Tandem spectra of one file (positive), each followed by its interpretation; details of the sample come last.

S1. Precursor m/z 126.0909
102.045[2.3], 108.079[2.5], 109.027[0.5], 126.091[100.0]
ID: Composition C7H12NO+; not identified further. This scan alone may not settle the call. RT 4.8 min. Energy setting: 8.

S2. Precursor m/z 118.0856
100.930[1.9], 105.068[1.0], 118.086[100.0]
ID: Composition C5H12NO2+; not identified further. This scan alone may not settle the call. RT 4.8 min. Energy setting: 7.

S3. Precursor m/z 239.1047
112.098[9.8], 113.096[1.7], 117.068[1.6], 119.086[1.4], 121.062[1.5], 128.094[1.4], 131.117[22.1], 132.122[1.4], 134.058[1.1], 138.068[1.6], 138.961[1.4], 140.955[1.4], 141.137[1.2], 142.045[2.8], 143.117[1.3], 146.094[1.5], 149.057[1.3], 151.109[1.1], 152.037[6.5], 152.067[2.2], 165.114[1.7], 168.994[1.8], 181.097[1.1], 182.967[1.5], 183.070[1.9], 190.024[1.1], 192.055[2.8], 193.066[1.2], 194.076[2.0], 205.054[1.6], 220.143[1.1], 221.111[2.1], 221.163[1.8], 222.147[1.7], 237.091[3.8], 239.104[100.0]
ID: [M+H]+ of C8H18N2O4S; best candidate, uncertain: 4-(2-Hydroxyethyl)-1-piperazineethanesulfonic acid, O=S(=O)(O)CCN1CCN(CCO)CC1. RT 4.9 min. Energy setting: 17.
Possible structures for C8H18N2O4S [M+H]+ (probability): 4-(2-Hydroxyethyl)-1-piperazineethanesulfonic acid, O=S(=O)(O)CCN1CCN(CCO)CC1: 58%; none of these: 42%
Peak formulas, by exact mass: 113.096: C7H13O+; 131.117: C6H15N2O+; 134.058: C8H8NO+; 141.137: C8H17N2+; 143.117: C7H15N2O+; 152.037: C4H10NO3S+; 239.104: C8H19N2O4S+ (precursor)

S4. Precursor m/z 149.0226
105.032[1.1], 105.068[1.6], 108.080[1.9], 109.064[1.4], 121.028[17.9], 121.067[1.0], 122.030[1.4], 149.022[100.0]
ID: Composition C8H5O3+; not identified further. This scan alone may not settle the call. RT 5.0 min. Energy setting: 9.
Peak formulas, by exact mass: 105.032: C7H5O+; 121.028: C7H5O2+; 149.022: C8H5O3+ (precursor)

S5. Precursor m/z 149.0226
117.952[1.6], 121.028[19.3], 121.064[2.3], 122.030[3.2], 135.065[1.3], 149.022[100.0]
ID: Composition C8H5O3+; not identified further. This scan alone may not settle the call. RT 5.1 min. Energy setting: 9.
Peak formulas, by exact mass: 121.028: C7H5O2+; 149.022: C8H5O3+ (precursor)

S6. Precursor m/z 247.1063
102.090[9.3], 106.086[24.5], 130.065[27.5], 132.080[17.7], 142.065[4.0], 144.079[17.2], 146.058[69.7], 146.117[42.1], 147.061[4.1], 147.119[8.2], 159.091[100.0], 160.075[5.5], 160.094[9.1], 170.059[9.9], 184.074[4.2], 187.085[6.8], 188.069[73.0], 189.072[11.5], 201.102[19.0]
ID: [M+H]+ of C13H14N2O3, probably N-Acetyltryptophan, CC(=O)NC(Cc1c[nH]c2ccccc12)C(=O)O. Class: Carboxylic acids and derivatives. RT 5.1 min. Energy setting: 17.3.
Possible structures for C13H14N2O3 [M+H]+ (probability): N-Acetyltryptophan, CC(=O)NC(Cc1c[nH]c2ccccc12)C(=O)O: 85%; none of these: 15%
Peak formulas, by exact mass: 132.080: C9H10N+ (piece *Cc1c[nH]c2ccccc12); 144.079: C10H10N+; 146.058: C9H8NO+; 159.091: C10H11N2+ tryptophan immonium; 160.075: C10H10NO+; 170.059: C11H8NO+; 184.074: C12H10NO+; 187.085: C11H11N2O+; 188.069: C11H10NO2+ (piece *C(Cc1c[nH]c2ccccc12)C(=O)O)

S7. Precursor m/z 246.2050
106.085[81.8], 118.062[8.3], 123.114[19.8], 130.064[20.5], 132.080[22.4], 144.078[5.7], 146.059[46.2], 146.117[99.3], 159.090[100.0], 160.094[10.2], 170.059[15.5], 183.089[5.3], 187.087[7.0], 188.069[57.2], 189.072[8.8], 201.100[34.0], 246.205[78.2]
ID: Composition C13H28NO3+; not identified further. This scan alone may not settle the call. RT 5.2 min. Energy setting: 17.

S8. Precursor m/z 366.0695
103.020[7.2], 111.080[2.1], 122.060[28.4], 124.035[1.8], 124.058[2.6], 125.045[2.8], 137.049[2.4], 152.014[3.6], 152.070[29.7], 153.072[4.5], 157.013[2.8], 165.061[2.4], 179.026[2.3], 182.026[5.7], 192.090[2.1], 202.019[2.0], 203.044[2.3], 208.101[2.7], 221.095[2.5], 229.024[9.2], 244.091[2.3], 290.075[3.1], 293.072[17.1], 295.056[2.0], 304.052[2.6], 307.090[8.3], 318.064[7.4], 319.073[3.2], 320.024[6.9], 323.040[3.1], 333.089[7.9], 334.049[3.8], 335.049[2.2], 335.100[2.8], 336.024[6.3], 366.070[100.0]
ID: Composition C16H14F2N3O3S+; not identified further. RT 5.2 min. Energy setting: 27.
Possible structures for C16H15F2N3O4S [M+H-H2O]+ (probability): Pantoprazole, COc1ccnc(CS(=O)c2nc3cc(OC(F)F)ccc3[nH]2)c1OC: 30%; none of these: 70%
Peak formulas, by exact mass: 103.020: C4H7OS+; 111.080: C7H11O+; 137.049: C7H6FN2+; 152.014: C4H4F2NO3+; 221.095: C13H14FO2+; 244.091: C15H12F2N+; 304.052: C14H11FN3O2S+; 323.040: C15H11F2NO3S+•; 333.089: C16H13F2N3O3+•; 366.070: C16H14F2N3O3S+ (precursor)

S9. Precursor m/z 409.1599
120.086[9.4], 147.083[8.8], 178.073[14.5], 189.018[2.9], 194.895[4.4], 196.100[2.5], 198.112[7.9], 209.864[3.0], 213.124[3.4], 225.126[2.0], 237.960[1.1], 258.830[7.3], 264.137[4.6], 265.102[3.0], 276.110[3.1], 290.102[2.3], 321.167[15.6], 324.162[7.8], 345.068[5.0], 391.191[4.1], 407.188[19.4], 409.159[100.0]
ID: Composition C22H26NaO6+; not identified further. This ion alone may not settle the call. RT 5.3 min. Energy setting: 30.

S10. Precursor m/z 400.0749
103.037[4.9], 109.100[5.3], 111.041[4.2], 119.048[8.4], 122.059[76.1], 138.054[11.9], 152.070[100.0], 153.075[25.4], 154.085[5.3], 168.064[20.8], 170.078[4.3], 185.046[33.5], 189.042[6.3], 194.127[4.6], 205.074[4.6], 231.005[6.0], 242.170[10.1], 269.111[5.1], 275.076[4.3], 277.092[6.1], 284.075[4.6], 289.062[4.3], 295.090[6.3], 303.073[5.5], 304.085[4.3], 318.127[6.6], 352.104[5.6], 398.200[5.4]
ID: [M+H]+ of C16H15F2N3O5S; best candidate, uncertain: COc1ccnc(CS(=O)(=O)c2nc3ccc(OC(F)F)cc3[nH]2)c1OC. RT 5.3 min. Energy setting: 30.
Possible structures for C16H15F2N3O5S [M+H]+ (probability): COc1ccnc(CS(=O)(=O)c2nc3ccc(OC(F)F)cc3[nH]2)c1OC: 56%; none of these: 44%
Peak formulas, by exact mass: 109.100: C8H13+; 119.048: C8H7O+; 122.059: C7H8NO+; 205.074: C14H9N2+; 289.062: C14H13N2O3S+

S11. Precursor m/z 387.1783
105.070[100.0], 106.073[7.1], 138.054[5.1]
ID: C22H27O6+; most likely C22H26O6 as [M+H]+. No structure assigned. RT 5.4 min. Energy setting: 29.
Possible structures for C22H26O6 [M+H]+ (probability): Cc1ccc(C2OC3COC(c4ccc(C)cc4)OC3C(C(O)CO)O2)cc1: 55%; Cc1ccc(C2OCC(C(O)C(O)C3COC(c4ccc(C)cc4)O3)O2)cc1: 4%; none of these: 41%
Peak formulas, by exact mass: 105.070: C8H9+

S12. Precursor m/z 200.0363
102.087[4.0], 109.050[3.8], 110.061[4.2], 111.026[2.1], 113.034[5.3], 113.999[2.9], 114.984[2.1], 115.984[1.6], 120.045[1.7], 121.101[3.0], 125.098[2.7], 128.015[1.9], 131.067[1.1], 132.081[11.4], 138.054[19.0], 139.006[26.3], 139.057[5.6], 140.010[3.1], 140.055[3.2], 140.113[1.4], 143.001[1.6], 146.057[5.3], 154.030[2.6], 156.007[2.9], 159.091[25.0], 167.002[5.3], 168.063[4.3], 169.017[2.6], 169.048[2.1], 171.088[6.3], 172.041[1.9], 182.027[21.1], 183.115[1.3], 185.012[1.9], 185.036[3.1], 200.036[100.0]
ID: Composition C8H10NO3S+; not identified further. This scan alone may not settle the call. RT 5.4 min. Energy setting: 14.

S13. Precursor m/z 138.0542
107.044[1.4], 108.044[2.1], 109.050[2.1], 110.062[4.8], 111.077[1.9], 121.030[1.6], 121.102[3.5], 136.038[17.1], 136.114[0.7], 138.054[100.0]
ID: Composition C7H8NO2+; not identified further. May be an in-source fragment. RT 5.4 min. Energy setting: 9.

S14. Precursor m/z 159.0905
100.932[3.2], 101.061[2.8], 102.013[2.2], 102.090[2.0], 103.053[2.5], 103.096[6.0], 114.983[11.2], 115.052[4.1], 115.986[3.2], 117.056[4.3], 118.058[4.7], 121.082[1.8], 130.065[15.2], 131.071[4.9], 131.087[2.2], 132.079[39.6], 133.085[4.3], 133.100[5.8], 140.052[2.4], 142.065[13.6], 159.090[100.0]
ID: Ion formula probably C10H11N2+. This spectrum alone may not be enough to confirm it. RT 5.5 min. Energy setting: 10.

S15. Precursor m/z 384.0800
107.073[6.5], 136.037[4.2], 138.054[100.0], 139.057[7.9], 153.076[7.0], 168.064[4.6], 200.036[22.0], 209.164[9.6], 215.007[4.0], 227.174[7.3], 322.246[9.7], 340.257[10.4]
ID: [M+H]+ of C16H15F2N3O4S; a weak lead is COc1ccnc(CS(=O)c2nc3ccc(C(O)(F)F)cc3[nH]2)c1OC or something close to it. Class: Benzimidazoles. RT 5.5 min. Energy setting: 28.
Possible structures for C16H15F2N3O4S [M+H]+ (probability): Pantoprazole, COc1ccnc(CS(=O)c2nc3cc(OC(F)F)ccc3[nH]2)c1OC: 30%; COc1ccnc(CS(=O)c2nc3ccc(C(O)(F)F)cc3[nH]2)c1OC: 5%; COc1ccnc(CS(=O)n2cnc3cc(OC(F)F)ccc32)c1OC: 4%; none of these: 61%
Peak formulas, by exact mass: 136.037: C7H6NO2+

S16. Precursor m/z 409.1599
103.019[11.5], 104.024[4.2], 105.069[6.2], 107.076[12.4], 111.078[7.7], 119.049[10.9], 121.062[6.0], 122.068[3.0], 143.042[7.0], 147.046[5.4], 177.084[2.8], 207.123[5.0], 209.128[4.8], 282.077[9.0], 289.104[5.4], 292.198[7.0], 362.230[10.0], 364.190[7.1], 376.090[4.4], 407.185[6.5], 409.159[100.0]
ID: Ion formula probably C22H26NaO6+. This ion alone may not settle the call. RT 5.5 min. Energy setting: 30.

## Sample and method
Organism: Homo sapiens
Mass spectrometer: Agilent 6550 QTOF
Material: follicular fluid
Method: RPLC positive mode
Sample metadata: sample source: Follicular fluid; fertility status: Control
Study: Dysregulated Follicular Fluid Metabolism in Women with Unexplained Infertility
